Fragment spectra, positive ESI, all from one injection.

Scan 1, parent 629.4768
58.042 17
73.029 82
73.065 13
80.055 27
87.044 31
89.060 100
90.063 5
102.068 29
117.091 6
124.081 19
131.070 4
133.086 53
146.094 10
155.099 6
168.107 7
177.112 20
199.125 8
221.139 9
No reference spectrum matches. No confident formula. Low-mass fragments fit 89.060 C4H9O2+, 87.044 C4H7O2+, 73.029 C3H5O2+. It comes off at 8.2 min.

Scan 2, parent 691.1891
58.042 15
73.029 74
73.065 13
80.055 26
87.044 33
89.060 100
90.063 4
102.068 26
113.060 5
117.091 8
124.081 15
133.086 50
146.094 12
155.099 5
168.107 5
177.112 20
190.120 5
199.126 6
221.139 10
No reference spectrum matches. No confident formula. Low-mass fragments fit 89.060 C4H9O2+, 87.044 C4H7O2+, 73.029 C3H5O2+. It comes off at 8.2 min.

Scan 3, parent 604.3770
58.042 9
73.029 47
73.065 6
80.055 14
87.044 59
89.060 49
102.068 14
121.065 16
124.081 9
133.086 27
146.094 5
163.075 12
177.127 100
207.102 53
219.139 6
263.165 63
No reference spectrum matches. No confident formula. Low-mass fragments fit 89.060 C4H9O2+, 87.044 C4H7O2+, 73.029 C3H5O2+. It comes off at 8.2 min.

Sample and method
Instrument: Q Exactive
Run type: blank
Title: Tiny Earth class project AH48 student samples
